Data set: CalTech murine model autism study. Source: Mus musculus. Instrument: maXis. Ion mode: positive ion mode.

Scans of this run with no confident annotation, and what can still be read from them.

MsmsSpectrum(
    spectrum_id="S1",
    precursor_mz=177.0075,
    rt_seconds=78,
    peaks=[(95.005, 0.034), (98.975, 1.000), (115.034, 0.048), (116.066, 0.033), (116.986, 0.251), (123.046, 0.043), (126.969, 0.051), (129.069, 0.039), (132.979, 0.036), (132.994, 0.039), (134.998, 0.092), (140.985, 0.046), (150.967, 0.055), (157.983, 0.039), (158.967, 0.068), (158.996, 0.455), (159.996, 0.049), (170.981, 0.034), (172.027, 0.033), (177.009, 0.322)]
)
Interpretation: Reads as inorganic or metal-containing ion.

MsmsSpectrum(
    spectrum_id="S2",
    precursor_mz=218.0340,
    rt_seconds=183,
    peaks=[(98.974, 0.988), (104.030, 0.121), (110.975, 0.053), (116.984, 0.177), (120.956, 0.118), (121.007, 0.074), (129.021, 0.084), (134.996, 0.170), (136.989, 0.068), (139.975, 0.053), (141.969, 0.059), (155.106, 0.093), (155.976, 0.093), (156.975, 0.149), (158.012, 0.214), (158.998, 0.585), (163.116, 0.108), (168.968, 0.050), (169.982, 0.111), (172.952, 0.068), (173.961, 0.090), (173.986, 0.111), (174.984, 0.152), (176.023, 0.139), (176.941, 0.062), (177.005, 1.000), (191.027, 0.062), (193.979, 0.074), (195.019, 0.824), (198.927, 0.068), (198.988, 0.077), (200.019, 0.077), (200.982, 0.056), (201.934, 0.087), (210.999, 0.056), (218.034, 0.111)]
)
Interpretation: Precursor loses C2H2O to 176.023, C2H4O2 to 158.012.

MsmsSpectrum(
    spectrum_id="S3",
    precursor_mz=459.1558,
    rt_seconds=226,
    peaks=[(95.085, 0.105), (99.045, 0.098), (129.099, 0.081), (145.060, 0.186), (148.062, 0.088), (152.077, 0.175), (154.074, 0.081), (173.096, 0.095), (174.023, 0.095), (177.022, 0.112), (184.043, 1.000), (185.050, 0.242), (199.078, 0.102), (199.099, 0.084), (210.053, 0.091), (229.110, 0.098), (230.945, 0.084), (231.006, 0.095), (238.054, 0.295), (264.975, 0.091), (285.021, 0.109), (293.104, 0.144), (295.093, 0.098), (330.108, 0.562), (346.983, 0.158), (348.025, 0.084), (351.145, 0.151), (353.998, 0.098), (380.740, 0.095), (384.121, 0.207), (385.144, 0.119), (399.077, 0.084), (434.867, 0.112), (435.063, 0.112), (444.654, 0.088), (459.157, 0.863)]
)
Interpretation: Precursor loses C2H5NO2 to 384.121.
